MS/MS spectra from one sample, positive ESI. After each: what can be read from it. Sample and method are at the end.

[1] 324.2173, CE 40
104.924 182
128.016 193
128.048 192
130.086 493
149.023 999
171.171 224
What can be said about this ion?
Tentative composition C18H30NO4+. Likely class: Benzene and substituted derivatives. RT = 383 s.
Peaks: 149.023: C8H5O3+

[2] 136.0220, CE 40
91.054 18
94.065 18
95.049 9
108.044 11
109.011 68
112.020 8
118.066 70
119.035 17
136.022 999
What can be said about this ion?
Tentative composition C7H6NS+. The spectrum may be mixed. RT = 388 s

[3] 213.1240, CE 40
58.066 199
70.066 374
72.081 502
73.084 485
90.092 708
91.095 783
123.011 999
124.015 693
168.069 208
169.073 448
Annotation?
Tentative composition C10H17N2O3+. The call may need more than this one scan. The spectrum may be mixed. RT = 391 s

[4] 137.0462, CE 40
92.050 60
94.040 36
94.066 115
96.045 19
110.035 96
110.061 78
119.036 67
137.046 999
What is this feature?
C5H5N4O+; most likely C5H4N4O as [M+H]+. No structure assigned. RT = 388 s

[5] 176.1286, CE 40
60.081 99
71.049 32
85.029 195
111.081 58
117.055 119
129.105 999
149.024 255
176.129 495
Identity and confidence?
Tentative composition C8H18NO3+. Much of the strong signal is not assigned to this ion. The spectrum may be mixed. RT = 391 s

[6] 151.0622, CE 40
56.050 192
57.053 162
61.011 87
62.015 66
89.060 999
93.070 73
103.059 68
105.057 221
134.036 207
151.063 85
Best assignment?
Tentatively Methionine, CSCCC(N)C(=O)O or a related isomer (C5H11NO2S, [M+H]+). What was isolated is the M+1 isotope of that ion. The spectrum may be mixed. RT = 391 s

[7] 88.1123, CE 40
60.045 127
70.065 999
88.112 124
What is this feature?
Tentative composition C5H14N+. The spectrum may be mixed. RT = 385 s

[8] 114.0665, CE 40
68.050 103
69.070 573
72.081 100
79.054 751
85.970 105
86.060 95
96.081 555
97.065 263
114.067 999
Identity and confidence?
The ion is C4H8N3O+. This scan alone may not settle the call. The spectrum may be mixed. RT = 380 s

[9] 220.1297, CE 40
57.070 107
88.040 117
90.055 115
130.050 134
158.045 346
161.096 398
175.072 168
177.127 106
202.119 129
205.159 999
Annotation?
Tentative composition C8H18N3O4+. This ion alone may not settle the call. Much of the strong signal is not assigned to this ion. RT = 379 s

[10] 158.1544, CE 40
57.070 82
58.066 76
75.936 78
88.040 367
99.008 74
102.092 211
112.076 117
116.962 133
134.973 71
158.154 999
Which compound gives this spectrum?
C9H20NO+; most likely C9H19NO as [M+H]+. No structure assigned. The spectrum may be mixed. RT = 379 s

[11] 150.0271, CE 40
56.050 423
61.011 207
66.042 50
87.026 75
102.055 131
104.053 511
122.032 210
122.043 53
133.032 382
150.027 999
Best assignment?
Losses from the precursor: CO to 122.032. No confident formula. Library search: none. The spectrum may be mixed. RT = 385 s

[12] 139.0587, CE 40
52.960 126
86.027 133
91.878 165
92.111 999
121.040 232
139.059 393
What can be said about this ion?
Tentative composition C7H8NO2+. What was isolated is the M+1 isotope of that ion. The spectrum may be mixed. RT = 384 s

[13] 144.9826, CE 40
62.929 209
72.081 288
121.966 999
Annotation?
Likely inorganic or metal-containing ion. This scan alone may not settle the call. RT = 386 s

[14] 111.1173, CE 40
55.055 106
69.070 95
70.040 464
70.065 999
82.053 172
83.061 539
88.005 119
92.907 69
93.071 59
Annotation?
Fragments with one fitting formula: 69.070 C5H9+, 55.055 C4H7+. No confident formula. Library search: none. The spectrum may be mixed. RT = 390 s

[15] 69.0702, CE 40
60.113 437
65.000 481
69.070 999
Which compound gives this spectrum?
Tentative composition C5H9+. This ion alone may not settle the call. RT = 382 s

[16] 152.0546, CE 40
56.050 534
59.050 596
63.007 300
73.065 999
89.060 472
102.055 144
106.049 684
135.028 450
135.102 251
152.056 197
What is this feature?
Losses from the precursor: NH3 to 135.028, CH2O2 to 106.049. Fragments with one fitting formula: 102.055 C4H8NO2+, 89.060 C4H9O2+, 73.065 C4H9O+. Possible markers: 89.060 (polyethylene glycol unit). No confident formula. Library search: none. The spectrum may be mixed. RT = 391 s

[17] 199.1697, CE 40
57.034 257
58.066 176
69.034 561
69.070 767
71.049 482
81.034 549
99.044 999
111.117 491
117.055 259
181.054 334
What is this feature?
Tentative composition C12H23O2+. The spectrum may be mixed. RT = 387 s.
Peaks: 57.034: C3H5O+ | 69.034: C4H5O+ | 69.070: C5H9+ | 71.049: C4H7O+ | 81.034: C5H5O+ | 99.044: C5H7O2+ | 111.117: C8H15+ (C4H8O2 lost)

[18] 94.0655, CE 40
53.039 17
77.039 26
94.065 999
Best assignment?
The ion is C6H8N+. May be an in-source fragment. RT = 386 s.
Peaks: 53.039: C4H5+ (C2H3N lost) | 77.039: C6H5+ (NH3 lost) | 94.065: C6H8N+ (precursor)

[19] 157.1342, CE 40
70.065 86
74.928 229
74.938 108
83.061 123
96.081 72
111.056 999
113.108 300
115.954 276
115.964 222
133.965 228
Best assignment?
The ion is C8H17N2O+. This ion alone may not settle the call. Much of the strong signal is not assigned to this ion. The spectrum may be mixed. RT = 389 s

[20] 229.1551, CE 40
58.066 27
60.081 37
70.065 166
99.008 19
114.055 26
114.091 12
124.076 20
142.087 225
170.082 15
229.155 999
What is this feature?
[M]+ of C11H21N2O3; best candidate, uncertain: Tmap, CC(C(=O)N1CCCC1C(=O)[O-])[N+](C)(C)C. Likely class: Carboxylic acids and derivatives. RT = 381 s.
Peaks: 58.066: C3H8N+ | 60.081: C3H10N+ | 70.065: C4H8N+ | 99.008: C4H3O3+ | 114.055: C5H8NO2+ | 114.091: C6H12NO+ | 124.076: C7H10NO+ | 142.087: C7H12NO2+ (C4H9NO lost) | 170.082: C8H12NO3+ (C3H9N lost) | 229.155: C11H21N2O3+ (precursor)
Candidates for C11H20N2O3 [M]+, with the chance of each: Tmap, CC(C(=O)N1CCCC1C(=O)[O-])[N+](C)(C)C (70%) | other (30%)

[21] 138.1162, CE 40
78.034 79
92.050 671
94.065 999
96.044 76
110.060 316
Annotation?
Fragments with one fitting formula: 94.065 C6H8N+. No confident formula. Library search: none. The spectrum may be mixed. RT = 389 s

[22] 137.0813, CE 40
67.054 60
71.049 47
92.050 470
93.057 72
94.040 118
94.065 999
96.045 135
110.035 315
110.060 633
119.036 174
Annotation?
Fragments with one fitting formula: 94.065 C6H8N+, 94.040 C4H4N3+, 92.050 C6H6N+. No confident formula. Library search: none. The spectrum may be mixed. RT = 389 s

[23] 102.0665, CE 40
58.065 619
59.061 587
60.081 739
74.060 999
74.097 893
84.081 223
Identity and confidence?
C3H8N3O+; most likely C3H7N3O as [M+H]+. No structure assigned. The spectrum may be mixed. RT = 383 s

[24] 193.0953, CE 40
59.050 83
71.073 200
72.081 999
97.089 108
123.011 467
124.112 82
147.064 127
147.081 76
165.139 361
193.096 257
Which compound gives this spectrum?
Tentative composition C8H14N2NaO2+. This ion alone may not settle the call. RT = 387 s.
Peaks: 59.050: C3H7O+ | 72.081: C4H10N+ | 124.112: C8H14N+ (NNaO2 lost) | 193.096: C8H14N2NaO2+ (precursor)

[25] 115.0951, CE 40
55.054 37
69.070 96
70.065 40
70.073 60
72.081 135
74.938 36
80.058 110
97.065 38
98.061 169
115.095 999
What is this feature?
Losses from the precursor: H2O + NH3 to 80.058, CH3NO to 70.073. No confident formula. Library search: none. The spectrum may be mixed. RT = 384 s

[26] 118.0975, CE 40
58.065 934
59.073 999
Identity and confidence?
Tentative composition C4H12N3O+. The spectrum may be mixed. RT = 383 s.
Peaks: 58.065: C3H8N+ (CH4N2O lost)
Candidates for C4H12N3O [M]+, with the chance of each: (carbamoylamino)-trimethylazanium, C[N+](C)(C)NC(N)=O (30%) | other (70%)

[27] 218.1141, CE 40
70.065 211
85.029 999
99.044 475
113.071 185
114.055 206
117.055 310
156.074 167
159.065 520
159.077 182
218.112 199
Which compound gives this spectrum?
[M+H]+ of C8H15N3O4; best candidate, uncertain: Acetylcitrulline, CC(=O)NC(CCCNC(N)=O)C(=O)O. Likely class: Carboxylic acids and derivatives. The spectrum may be mixed. RT = 383 s.
Peaks: 70.065: C4H8N+ | 85.029: C4H5O2+ | 99.044: C5H7O2+ | 113.071: C5H9N2O+ | 114.055: C5H8NO2+ | 117.055: C5H9O3+ | 159.065: C7H11O4+ (CH5N3 lost) | 159.077: C6H11N2O3+ (C2H5NO lost) | 218.112: C8H16N3O4+ (precursor)
Candidates for C8H15N3O4 [M+H]+, with the chance of each: Acetylcitrulline, CC(=O)NC(CCCNC(N)=O)C(=O)O (63%) | other (37%)

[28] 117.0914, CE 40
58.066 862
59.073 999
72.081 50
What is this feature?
Fragments with one fitting formula: 72.081 C4H10N+, 58.066 C3H8N+. No confident formula. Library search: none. RT = 391 s

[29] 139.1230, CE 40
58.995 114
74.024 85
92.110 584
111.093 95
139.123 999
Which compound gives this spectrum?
The ion is C8H15N2+. This scan alone may not settle the call. The spectrum may be mixed. RT = 389 s

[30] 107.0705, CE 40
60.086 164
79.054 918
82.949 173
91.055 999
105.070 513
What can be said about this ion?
Tentative composition C4H11O3+. RT = 383 s

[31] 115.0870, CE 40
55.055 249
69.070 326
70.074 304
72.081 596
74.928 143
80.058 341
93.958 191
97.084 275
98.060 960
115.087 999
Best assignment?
Losses from the precursor: NH3 to 98.060, HNCO to 72.081. Fragments with one fitting formula: 98.060 C5H8NO+, 72.081 C4H10N+, 69.070 C5H9+, 55.055 C4H7+. No confident formula. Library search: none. The spectrum may be mixed. RT = 379 s

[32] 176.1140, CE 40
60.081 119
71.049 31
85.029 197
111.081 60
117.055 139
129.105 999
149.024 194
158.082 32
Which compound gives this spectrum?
Fragments with one fitting formula: 117.055 C5H9O3+. No confident formula. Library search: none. The spectrum may be mixed. RT = 391 s

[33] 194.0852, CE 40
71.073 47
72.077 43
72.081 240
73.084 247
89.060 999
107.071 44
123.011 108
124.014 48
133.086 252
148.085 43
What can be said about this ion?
Tentative composition C7H16NO3S+. RT = 390 s.
Peaks: 72.081: C4H10N+ | 89.060: C4H9O2+ | 107.071: C4H11O3+ (C3H5NS lost) | 123.011: C3H7O3S+ (C4H9N lost) | 133.086: C6H13O3+ (CH3NS lost)

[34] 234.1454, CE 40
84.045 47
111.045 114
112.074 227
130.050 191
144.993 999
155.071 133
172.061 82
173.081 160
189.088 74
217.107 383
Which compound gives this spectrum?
Tentative composition C9H20N3O4+. The spectrum may be mixed. RT = 385 s

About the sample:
MS platform: Thermo Q Exactive HF-X Orbitrap
Preparation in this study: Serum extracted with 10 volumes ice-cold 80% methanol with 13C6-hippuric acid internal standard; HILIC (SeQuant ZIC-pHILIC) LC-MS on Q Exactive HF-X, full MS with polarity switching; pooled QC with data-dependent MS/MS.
Run type: pooled QC
Method: positive ion data-dependent MS/MS
Sample metadata: material: Blood (serum); chromatography: HILIC; SeQuant ZIC- pHILIC (150 x 2.1mm,5um)
Study: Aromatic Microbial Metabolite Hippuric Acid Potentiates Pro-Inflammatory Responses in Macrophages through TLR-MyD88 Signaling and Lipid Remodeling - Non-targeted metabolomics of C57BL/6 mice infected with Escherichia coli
